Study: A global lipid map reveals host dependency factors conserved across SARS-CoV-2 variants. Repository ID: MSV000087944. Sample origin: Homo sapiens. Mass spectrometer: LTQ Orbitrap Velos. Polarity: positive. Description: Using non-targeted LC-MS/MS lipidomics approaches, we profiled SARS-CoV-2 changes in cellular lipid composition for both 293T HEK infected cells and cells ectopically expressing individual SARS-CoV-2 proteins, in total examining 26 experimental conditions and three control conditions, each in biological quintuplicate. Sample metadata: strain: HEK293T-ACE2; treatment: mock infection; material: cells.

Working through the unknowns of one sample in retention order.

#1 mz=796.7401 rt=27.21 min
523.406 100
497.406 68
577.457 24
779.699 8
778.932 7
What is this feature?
Ion formula probably C49H98NO6+. Some main peaks are unassigned, so the spectrum may be mixed.

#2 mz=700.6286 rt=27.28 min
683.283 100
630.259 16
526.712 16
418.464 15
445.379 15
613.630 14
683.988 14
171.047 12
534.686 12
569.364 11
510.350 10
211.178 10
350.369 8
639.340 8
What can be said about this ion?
Ion formula probably C42H86NO4S+. This scan alone may not settle the call. Some main peaks are unassigned, so the spectrum may be mixed.

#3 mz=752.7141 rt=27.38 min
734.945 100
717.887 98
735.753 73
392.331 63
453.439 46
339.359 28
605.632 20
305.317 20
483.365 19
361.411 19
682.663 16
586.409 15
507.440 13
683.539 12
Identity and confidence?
Ion formula probably C47H94NO5+. Some main peaks are unassigned, so the spectrum may be mixed.

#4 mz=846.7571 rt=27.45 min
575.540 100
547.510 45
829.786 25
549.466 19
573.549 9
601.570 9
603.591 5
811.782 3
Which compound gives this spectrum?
Ion formula probably C53H100NO6+.
Annotated peaks: 575.540 = C38H71O3+; 573.549 = C35H73O5+; 547.510 = C36H67O3+

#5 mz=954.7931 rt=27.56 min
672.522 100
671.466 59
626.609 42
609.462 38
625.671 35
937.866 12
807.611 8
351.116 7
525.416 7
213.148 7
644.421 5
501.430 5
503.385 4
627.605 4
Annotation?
Ion formula probably C63H104NO5+. Another ion of the same compound would help confirm this.

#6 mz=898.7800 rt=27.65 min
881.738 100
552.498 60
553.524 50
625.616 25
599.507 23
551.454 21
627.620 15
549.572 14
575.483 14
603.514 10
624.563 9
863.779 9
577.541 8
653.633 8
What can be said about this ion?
Ion formula probably C57H102NO6+. The selected precursor is its M+2 isotope peak.

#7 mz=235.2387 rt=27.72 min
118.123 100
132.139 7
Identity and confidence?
Ion formula probably C12H31N2O2+.
Annotated peaks: 132.139 = C7H18NO+ loss of C5H13NO; 118.123 = C6H16NO+ loss of C6H15NO

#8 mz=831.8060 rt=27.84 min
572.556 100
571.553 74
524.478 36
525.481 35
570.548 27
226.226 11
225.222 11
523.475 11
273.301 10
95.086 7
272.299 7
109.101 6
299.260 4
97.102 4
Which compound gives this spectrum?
Low-mass fragments fit 109.101 C8H13+, 95.086 C7H11+.

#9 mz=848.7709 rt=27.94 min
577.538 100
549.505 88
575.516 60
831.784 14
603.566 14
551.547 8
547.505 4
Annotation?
Ion formula probably C53H102NO6+.

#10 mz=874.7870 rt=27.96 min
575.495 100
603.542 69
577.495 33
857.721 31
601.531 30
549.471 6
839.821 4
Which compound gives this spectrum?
The ion is C55H104NO6+.

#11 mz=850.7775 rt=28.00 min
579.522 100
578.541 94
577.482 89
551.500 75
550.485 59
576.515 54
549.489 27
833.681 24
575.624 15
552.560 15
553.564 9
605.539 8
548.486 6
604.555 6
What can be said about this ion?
Ion formula probably C53H102NO6+. The selected precursor is its M+2 isotope peak.

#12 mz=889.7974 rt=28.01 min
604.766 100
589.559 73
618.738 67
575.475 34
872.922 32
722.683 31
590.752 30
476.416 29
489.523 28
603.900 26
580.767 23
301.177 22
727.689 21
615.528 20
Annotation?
Ion formula probably C55H105N2O6+. Another ion of the same compound would help confirm this.

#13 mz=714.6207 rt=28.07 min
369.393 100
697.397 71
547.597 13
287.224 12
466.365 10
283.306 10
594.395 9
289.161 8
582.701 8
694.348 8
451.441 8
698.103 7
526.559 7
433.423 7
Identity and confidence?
Ion formula probably C49H80NO2+. This scan alone may not settle the call.

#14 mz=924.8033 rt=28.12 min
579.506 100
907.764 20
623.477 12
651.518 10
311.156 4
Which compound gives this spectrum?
Ion formula probably C59H106NO6+.

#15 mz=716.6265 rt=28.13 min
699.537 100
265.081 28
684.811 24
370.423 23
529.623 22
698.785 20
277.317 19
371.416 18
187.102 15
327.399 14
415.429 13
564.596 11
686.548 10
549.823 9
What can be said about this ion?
Ion formula probably C49H80NO2+. The selected precursor is its M+2 isotope peak.

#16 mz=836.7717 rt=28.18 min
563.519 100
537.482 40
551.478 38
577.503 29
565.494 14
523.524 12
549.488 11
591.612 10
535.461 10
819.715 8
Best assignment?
Ion formula probably C52H102NO6+. Some main peaks are unassigned, so the spectrum may be mixed.

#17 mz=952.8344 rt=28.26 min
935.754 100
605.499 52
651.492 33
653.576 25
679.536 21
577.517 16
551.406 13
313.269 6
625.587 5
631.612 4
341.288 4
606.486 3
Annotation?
Ion formula probably C61H110NO6+. Some main peaks are unassigned, so the spectrum may be mixed.

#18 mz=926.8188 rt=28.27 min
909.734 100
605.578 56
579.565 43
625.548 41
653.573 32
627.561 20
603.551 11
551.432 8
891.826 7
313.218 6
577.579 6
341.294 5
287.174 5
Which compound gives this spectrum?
The ion is C59H108NO6+.

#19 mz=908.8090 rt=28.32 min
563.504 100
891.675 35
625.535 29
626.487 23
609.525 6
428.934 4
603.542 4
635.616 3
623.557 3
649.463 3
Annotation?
Ion formula probably C59H106NO5+.
Annotated peaks: 609.525 = C41H69O3+; 563.504 = C36H67O4+

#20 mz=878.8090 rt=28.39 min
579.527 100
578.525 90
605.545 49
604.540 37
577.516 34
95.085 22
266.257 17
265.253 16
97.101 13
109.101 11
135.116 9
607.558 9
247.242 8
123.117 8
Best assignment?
Ion formula probably C55H106NO6+. The selected precursor is its M+2 isotope peak.

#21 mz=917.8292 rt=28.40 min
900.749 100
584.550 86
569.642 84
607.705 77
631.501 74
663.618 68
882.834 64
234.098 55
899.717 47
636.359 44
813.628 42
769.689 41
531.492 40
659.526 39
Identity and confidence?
Ion formula probably C57H109N2O6+. Another ion of the same compound would help confirm this.

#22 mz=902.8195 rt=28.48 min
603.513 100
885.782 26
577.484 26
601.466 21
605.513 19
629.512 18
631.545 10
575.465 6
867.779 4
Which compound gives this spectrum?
The ion is C57H108NO6+. This scan alone may not settle the call. Some main peaks are unassigned, so the spectrum may be mixed.

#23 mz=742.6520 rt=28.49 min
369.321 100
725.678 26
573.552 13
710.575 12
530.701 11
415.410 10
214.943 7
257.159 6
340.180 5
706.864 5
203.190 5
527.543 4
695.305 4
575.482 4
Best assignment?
Ion formula probably C51H84NO2+. This scan alone may not settle the call. Some main peaks are unassigned, so the spectrum may be mixed.

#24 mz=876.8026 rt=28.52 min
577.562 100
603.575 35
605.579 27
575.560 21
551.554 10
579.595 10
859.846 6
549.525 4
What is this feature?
The ion is C55H106NO6+. This scan alone may not settle the call.

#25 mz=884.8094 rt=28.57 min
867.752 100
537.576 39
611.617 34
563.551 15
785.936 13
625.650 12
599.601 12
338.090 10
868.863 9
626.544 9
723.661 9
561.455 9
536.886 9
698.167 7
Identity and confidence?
Ion formula probably C57H106NO5+. This scan alone may not settle the call. Some main peaks are unassigned, so the spectrum may be mixed.

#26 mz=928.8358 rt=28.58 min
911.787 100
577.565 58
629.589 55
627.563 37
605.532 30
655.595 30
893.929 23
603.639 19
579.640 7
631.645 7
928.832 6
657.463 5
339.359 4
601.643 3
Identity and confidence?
Ion formula probably C59H110NO6+.

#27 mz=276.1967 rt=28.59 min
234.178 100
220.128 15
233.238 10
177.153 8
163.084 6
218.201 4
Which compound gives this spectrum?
The ion is C17H26NO2+. This scan alone may not settle the call. Some main peaks are unassigned, so the spectrum may be mixed.

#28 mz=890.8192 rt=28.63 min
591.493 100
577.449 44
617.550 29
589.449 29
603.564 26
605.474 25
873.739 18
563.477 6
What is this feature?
Ion formula probably C56H108NO6+.

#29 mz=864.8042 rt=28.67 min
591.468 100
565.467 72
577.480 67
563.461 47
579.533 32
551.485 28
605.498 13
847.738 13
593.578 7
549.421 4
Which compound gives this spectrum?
The ion is C54H106NO6+. This scan alone may not settle the call. Some main peaks are unassigned, so the spectrum may be mixed.
